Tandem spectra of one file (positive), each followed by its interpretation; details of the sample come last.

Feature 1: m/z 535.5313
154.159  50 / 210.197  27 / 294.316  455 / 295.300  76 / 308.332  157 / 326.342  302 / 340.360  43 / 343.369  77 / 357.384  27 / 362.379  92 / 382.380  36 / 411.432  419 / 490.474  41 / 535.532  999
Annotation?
Tentative composition C33H67N4O+. (p = 0.56). Retention time: 7.4 min.
Peaks: 535.532: precursor | 490.474: C31H60N3O+ loss of C2H7N | 411.432: C26H55N2O+ loss of C7H12N2 | 382.380: C23H48N3O+ loss of C10H19N | 362.379: C25H48N+ loss of C8H19N3O | 357.384: C22H49N2O+ loss of C11H18N2 | 343.369: C21H47N2O+ loss of C12H20N2 | 326.342: C21H44NO+ | 308.332: C21H42N+ | 295.300: C20H39O+ | 294.316: C20H40N+ | 210.197: C12H24N3+ | 154.159: C10H20N+

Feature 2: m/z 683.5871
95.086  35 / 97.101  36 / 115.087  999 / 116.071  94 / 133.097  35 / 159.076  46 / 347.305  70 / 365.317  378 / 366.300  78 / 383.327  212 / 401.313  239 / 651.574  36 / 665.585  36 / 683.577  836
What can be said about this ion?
Low-mass fragments fit 116.071 C5H10NO2+, 115.087 C5H11N2O+. No formula scored well. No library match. Retention time: 7.5 min.

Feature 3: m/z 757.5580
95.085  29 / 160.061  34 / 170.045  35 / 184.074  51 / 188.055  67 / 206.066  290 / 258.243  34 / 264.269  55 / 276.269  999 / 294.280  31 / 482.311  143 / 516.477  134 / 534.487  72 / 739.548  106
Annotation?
Mass differences fit H2O to 739.548. Ranked ion formulas (unconfirmed): C41H77N2O10+, score 0.59. Top candidate: [M+H]+ of C41H76N2O10. Under C41H77N2O10+: fragment formulas: 739.548 C41H75N2O9+, 534.487 C34H64NO3+, 516.477 C34H62NO2+, 482.311 C26H44NO7+, 276.269 C19H34N+, 264.269 C18H34N+, 206.066 C7H12NO6+, 188.055 C7H10NO5+. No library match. Retention time: 7.5 min.

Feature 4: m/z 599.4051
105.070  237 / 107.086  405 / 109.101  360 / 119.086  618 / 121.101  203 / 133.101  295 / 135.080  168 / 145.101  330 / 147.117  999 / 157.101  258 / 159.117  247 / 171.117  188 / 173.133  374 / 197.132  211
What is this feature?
Low-mass fragments fit 173.133 C13H17+, 171.117 C13H15+, 159.117 C12H15+, 157.101 C12H13+, 147.117 C11H15+, 145.101 C11H13+, 133.101 C10H13+, 121.101 C9H13+, 119.086 C9H11+, 109.101 C8H13+, 107.086 C8H11+, 105.070 C8H9+. Ranked ion formulas (unconfirmed): C35H55N2O6+, score 0.27. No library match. Retention time: 7.6 min.

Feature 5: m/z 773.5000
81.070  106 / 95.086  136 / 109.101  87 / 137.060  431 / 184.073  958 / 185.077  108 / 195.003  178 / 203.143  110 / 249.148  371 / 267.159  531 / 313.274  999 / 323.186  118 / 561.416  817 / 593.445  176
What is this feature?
Low-mass fragments fit 109.101 C8H13+, 95.086 C7H11+, 81.070 C6H9+. No formula scored well. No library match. Retention time: 7.9 min.

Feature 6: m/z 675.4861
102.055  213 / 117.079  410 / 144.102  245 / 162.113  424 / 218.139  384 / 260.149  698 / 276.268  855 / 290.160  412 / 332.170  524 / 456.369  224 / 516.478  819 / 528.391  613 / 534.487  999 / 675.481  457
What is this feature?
Low-mass fragments fit 162.113 C7H16NO3+, 102.055 C4H8NO2+. No formula scored well. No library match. Retention time: 8.0 min.

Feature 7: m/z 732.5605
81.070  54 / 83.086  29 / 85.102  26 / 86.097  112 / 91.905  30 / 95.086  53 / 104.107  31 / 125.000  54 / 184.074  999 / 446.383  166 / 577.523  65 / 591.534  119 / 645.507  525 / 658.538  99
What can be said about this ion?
Low-mass fragments fit 95.086 C7H11+, 86.097 C5H12N+, 81.070 C6H9+. No formula scored well. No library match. Retention time: 8.0 min.

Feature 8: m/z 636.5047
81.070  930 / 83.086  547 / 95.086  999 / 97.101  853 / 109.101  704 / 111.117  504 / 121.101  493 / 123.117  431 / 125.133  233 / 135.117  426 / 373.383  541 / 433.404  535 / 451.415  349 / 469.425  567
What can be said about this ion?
Tentative composition C34H70NO9+. Another ion of the same compound would help confirm this. (p = 0.86). Retention time: 8.2 min.
Peaks: 469.425: C29H57O4+ loss of C5H13NO5 | 135.117: C10H15+ | 125.133: C9H17+ | 123.117: C9H15+ | 121.101: C9H13+ | 111.117: C8H15+ | 109.101: C8H13+ | 97.101: C7H13+ | 95.086: C7H11+ | 83.086: C6H11+ | 81.070: C6H9+

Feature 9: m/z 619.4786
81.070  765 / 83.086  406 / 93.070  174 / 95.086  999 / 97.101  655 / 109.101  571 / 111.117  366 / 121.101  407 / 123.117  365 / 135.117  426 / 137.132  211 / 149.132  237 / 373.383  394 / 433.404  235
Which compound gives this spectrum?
C34H67O9+; most likely C34H66O9 as [M+H]+. No structure assigned. (p = 0.89). Retention time: 8.3 min.
Peaks: 149.132: C11H17+ | 137.132: C10H17+ | 135.117: C10H15+ | 123.117: C9H15+ | 121.101: C9H13+ | 111.117: C8H15+ | 109.101: C8H13+ | 97.101: C7H13+ | 95.086: C7H11+ | 93.070: C7H9+ | 83.086: C6H11+ | 81.070: C6H9+

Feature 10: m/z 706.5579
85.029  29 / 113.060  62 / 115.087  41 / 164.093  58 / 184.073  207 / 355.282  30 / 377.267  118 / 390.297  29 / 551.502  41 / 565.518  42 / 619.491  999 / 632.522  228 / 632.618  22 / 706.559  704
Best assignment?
Tentative composition C40H77NNaO7+. Retention time: 8.3 min.
Peaks: 706.559: precursor | 632.522: C37H71NNaO5+ loss of C3H6O2 | 619.491: C36H68NaO6+ loss of C4H9NO | 377.267: C21H38NaO4+ | 113.060: C6H9O2+

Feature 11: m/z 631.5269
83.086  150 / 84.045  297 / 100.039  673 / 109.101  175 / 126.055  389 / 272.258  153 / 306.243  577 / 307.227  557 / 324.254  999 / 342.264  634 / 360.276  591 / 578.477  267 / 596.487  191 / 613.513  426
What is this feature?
Tentative composition C35H71N2O7+. (p = 0.63). Retention time: 8.8 min.
Peaks: 613.513: C35H69N2O6+ loss of H2O | 596.487: C35H66NO6+ loss of H2O + NH3 | 578.477: C35H64NO5+ loss of 2 H2O + NH3 | 360.276: C19H38NO5+ | 342.264: C19H36NO4+ | 324.254: C19H34NO3+ | 307.227: C19H31O3+ | 306.243: C19H32NO2+ | 272.258: C16H34NO2+ | 126.055: C6H8NO2+ | 109.101: C8H13+ | 100.039: C4H6NO2+ | 84.045: C4H6NO+ | 83.086: C6H11+

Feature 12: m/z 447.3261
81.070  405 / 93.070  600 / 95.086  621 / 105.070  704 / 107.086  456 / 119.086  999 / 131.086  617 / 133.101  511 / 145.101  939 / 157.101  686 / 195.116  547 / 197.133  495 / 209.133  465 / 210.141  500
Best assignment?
Ranked ion formulas (unconfirmed): C31H43O2+, score 0.85. Under C31H43O2+: peaks explained: 209.133 C16H17+, 197.133 C15H17+, 195.116 C15H15+, 157.101 C12H13+, 145.101 C11H13+, 133.101 C10H13+, 131.086 C10H11+, 119.086 C9H11+, 107.086 C8H11+, 105.070 C8H9+, 95.086 C7H11+, 93.070 C7H9+, 81.070 C6H9+. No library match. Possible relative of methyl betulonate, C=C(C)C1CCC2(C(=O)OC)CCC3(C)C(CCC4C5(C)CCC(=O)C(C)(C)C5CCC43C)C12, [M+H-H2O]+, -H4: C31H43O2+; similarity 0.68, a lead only. Retention time: 8.8 min.

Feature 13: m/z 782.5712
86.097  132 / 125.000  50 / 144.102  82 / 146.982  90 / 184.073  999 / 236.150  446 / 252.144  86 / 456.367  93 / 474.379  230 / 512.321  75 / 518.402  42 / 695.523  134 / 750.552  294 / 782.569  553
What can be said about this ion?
Tentative composition C42H82NNaO8P+. Likely class: Glycerophospholipids. A better scan would help confirm this. (p = 0.89). Retention time: 8.9 min.
Peaks: 782.569: precursor | 236.150: C10H22NO5+ | 146.982: C2H5NaO4P+ | 144.102: C7H14NO2+ | 86.097: C5H12N+

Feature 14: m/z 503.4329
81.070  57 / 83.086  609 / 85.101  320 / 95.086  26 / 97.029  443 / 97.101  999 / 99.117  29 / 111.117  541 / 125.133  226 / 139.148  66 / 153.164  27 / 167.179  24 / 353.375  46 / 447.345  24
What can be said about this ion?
Low-mass fragments fit 139.148 C10H19+, 125.133 C9H17+, 111.117 C8H15+, 97.101 C7H13+, 97.029 C5H5O2+, 85.101 C6H13+, 83.086 C6H11+, 81.070 C6H9+. Ranked ion formulas (unconfirmed): C29H59O6+, score 0.33. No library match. Retention time: 9.0 min.

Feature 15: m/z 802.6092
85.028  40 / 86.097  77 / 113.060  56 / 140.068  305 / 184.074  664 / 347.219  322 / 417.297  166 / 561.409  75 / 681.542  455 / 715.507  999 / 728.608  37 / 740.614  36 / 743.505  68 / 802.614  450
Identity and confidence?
Low-mass fragments fit 113.060 C6H9O2+, 86.097 C5H12N+. No formula scored well. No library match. Retention time: 9.4 min.

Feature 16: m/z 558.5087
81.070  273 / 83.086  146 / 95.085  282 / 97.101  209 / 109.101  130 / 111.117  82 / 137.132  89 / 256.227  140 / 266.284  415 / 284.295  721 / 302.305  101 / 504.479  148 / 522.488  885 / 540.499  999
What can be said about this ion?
Likely the lipid Cer 33:0;O4 (C33H67NO5, [M+H]+). (p = 0.89). Retention time: 9.5 min.
Peaks: 540.499: C33H66NO4+ loss of H2O | 522.488: C33H64NO3+ loss of 2 H2O | 504.479: C33H62NO2+ loss of 3 H2O | 302.305: C18H40NO2+ | 284.295: C18H38NO+ | 266.284: C18H36N+ | 256.227: C15H30NO2+ | 137.132: C10H17+ | 111.117: C8H15+ | 109.101: C8H13+ | 97.101: C7H13+ | 95.085: C7H11+ | 83.086: C6H11+ | 81.070: C6H9+

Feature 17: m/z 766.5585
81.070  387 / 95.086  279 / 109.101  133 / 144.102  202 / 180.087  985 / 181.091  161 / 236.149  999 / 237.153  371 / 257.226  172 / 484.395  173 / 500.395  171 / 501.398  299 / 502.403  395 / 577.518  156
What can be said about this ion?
Tentative composition C40H81NO10P+. Likely class: Glycerophospholipids. A better scan would help confirm this. (p = 0.85). Retention time: 9.6 min.
Peaks: 577.518: C37H69O4+ loss of C3H12NO6P | 502.403: C28H57NO4P+ | 500.395: C28H54NO6+ | 257.226: C19H29+ | 236.149: C10H22NO5+ | 180.087: C6H14NO5+ | 109.101: C8H13+ | 95.086: C7H11+ | 81.070: C6H9+

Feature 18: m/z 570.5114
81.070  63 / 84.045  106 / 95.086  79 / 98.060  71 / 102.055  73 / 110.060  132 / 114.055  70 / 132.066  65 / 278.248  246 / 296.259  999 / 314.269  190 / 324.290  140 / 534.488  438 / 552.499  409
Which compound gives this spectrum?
Tentatively the lipid Cer 34:1;O4 (C34H67NO5, [M+H]+). (p = 0.81). Retention time: 9.7 min.
Peaks: 552.499: C34H66NO4+ loss of H2O | 534.488: C34H64NO3+ loss of 2 H2O | 324.290: C20H38NO2+ | 314.269: C18H36NO3+ | 296.259: C18H34NO2+ | 278.248: C18H32NO+ | 132.066: C5H10NO3+ | 114.055: C5H8NO2+ | 110.060: C6H8NO+ | 102.055: C4H8NO2+ | 98.060: C5H8NO+ | 95.086: C7H11+ | 84.045: C4H6NO+ | 81.070: C6H9+

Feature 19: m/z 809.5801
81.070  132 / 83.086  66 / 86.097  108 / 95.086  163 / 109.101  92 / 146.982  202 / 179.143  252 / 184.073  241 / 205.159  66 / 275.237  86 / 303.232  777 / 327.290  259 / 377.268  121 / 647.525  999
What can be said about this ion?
Mass differences fit C6H10O5 to 647.525. Low-mass fragments fit 109.101 C8H13+, 95.086 C7H11+, 86.097 C5H12N+, 83.086 C6H11+, 81.070 C6H9+. No formula scored well. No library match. Retention time: 9.8 min.

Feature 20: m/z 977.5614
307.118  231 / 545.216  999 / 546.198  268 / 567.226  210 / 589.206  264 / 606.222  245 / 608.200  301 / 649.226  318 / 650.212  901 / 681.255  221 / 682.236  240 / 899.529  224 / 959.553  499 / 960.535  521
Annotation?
Mass differences fit NH3 to 960.535, H2O to 959.553. No formula scored well. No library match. Retention time: 10.4 min.

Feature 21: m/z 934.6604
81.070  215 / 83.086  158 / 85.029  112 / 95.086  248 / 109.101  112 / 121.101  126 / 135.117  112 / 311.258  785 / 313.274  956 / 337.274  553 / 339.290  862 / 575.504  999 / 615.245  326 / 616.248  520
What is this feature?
Low-mass fragments fit 135.117 C10H15+, 121.101 C9H13+, 109.101 C8H13+, 95.086 C7H11+, 85.029 C4H5O2+, 83.086 C6H11+, 81.070 C6H9+. No formula scored well. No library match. Retention time: 10.4 min.

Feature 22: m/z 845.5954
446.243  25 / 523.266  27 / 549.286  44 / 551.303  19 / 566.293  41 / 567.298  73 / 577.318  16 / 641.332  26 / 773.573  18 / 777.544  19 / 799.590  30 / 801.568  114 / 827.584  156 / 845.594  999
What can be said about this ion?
Tentative composition C54H77N4O4+. (p = 0.57). Retention time: 10.8 min.
Peaks: 845.594: precursor | 827.584: C54H75N4O3+ loss of H2O | 801.568: C52H73N4O3+ loss of C2H4O | 799.590: C53H75N4O2+ loss of CH2O2 | 773.573: C51H73N4O2+ loss of C3H4O2 | 577.318: C36H41N4O3+ | 567.298: C34H39N4O4+ | 551.303: C34H39N4O3+ | 549.286: C34H37N4O3+ | 446.243: C27H32N3O3+

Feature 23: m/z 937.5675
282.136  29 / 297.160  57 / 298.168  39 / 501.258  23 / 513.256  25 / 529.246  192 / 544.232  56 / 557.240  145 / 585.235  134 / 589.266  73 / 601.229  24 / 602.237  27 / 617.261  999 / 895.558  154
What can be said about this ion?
Tentative composition C55H77N4O9+. Another ion of the same compound would help confirm this. (p = 0.55). Retention time: 10.9 min.
Peaks: 895.558: C53H75N4O8+ loss of C2H2O | 617.261: C33H37N4O8+ | 589.266: C32H37N4O7+ | 585.235: C32H33N4O7+ | 557.240: C31H33N4O6+ | 297.160: C18H21N2O2+

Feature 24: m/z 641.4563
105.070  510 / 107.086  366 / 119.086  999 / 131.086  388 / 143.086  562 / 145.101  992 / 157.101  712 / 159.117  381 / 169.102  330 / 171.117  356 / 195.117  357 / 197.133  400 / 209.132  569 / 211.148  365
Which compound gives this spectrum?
Tentative composition C43H61O4+. (p = 0.53). Retention time: 10.9 min.
Peaks: 211.148: C16H19+ | 209.132: C16H17+ | 197.133: C15H17+ | 195.117: C15H15+ | 171.117: C13H15+ | 169.102: C13H13+ | 159.117: C12H15+ | 157.101: C12H13+ | 145.101: C11H13+ | 143.086: C11H11+ | 131.086: C10H11+ | 119.086: C9H11+ | 107.086: C8H11+ | 105.070: C8H9+

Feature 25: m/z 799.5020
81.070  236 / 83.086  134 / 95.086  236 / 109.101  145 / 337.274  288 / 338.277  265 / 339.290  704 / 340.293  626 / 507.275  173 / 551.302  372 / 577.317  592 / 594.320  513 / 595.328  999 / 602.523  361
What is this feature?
Low-mass fragments fit 109.101 C8H13+, 95.086 C7H11+, 83.086 C6H11+, 81.070 C6H9+. No formula scored well. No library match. Retention time: 11.2 min.

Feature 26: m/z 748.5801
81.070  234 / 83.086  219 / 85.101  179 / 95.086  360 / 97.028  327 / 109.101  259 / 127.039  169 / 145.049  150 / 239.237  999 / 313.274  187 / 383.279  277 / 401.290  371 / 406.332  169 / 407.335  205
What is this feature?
Low-mass fragments fit 109.101 C8H13+, 97.028 C5H5O2+, 95.086 C7H11+, 85.101 C6H13+, 83.086 C6H11+, 81.070 C6H9+. No formula scored well. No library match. Retention time: 11.4 min.

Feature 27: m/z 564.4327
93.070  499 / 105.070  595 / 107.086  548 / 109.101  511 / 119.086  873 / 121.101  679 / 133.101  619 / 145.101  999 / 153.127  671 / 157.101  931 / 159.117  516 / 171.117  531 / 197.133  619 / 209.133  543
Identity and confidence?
Low-mass fragments fit 171.117 C13H15+, 159.117 C12H15+, 157.101 C12H13+, 145.101 C11H13+, 133.101 C10H13+, 121.101 C9H13+, 119.086 C9H11+, 109.101 C8H13+, 107.086 C8H11+, 105.070 C8H9+, 93.070 C7H9+. Ranked ion formulas (unconfirmed): C30H62NO6S+, score 0.20. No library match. Retention time: 11.5 min.

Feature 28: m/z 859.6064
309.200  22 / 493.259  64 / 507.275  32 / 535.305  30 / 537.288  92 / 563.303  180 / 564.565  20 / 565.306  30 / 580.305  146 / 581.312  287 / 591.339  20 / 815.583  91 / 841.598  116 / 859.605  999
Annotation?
Mass differences fit H2O to 841.598. No formula scored well. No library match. Retention time: 11.7 min.

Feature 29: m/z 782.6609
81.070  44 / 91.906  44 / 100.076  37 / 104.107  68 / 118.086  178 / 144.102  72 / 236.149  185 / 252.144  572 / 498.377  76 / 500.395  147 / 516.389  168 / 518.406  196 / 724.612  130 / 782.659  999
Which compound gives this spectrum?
Low-mass fragments fit 144.102 C7H14NO2+, 118.086 C5H12NO2+, 104.107 C5H14NO+, 100.076 C5H10NO+, 81.070 C6H9+. No formula scored well. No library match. Retention time: 11.8 min.

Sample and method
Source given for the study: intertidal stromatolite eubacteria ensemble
MS platform: Q Exactive
Preparation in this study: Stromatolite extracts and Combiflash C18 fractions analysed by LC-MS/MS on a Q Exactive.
Sample metadata: material: stromatolite; flag: 10; setting: intertidal pool
Dataset: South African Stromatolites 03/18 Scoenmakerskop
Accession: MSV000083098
